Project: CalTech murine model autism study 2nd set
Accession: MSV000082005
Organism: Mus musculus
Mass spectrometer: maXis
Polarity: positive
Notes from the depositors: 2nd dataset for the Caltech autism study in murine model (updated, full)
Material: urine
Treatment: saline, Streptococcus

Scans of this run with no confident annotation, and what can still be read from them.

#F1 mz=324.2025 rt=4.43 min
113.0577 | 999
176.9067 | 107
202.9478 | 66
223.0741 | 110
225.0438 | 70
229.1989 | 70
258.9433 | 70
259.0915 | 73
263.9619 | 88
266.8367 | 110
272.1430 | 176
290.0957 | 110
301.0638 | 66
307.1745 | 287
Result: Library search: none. No formula scored well. Losses from the precursor: NH3 to 307.1745.

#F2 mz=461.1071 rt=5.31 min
167.0298 | 150
176.9256 | 80
242.0592 | 188 C14H10O4+•
255.0684 | 86
285.0755 | 999 C16H13O5+
286.0839 | 214 C16H14O5+•
287.0917 | 236 C16H15O5+
296.9154 | 77
380.9822 | 102
388.9642 | 99
405.0159 | 102
415.0812 | 86
424.9899 | 96
461.1042 | 211 C22H21O11+ precursor
Result: Likely formula C22H20O11 ([M+H]+, ion C22H21O11+). Estimated probability 0.85.

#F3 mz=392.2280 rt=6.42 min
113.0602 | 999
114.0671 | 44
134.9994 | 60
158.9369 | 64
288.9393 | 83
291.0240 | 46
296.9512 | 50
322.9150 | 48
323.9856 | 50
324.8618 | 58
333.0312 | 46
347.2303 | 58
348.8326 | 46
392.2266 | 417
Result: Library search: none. Formula candidates: C18H34NO8+ 0.19.

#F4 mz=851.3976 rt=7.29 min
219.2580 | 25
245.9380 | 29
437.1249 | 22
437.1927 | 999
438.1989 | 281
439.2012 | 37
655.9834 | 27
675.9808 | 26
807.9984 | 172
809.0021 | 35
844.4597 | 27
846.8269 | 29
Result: Best ion formula, uncertain: C48H60NaO12+. Estimated probability 0.79.

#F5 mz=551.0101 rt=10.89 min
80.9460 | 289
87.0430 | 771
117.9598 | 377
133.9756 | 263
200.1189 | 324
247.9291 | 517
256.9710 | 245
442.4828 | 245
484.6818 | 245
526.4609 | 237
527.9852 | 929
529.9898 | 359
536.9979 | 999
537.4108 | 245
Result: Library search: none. No formula scored well.

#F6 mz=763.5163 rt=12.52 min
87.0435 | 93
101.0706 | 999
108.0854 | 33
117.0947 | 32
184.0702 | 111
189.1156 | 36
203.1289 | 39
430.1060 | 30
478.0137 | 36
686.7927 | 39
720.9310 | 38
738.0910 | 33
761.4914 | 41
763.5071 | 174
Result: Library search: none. No formula scored well.

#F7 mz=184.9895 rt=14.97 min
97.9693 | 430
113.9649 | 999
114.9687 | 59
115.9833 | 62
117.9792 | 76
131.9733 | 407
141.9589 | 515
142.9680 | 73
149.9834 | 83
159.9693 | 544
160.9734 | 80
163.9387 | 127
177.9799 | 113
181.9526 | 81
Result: Likely inorganic or metal-containing ion. Estimated probability 0.80.
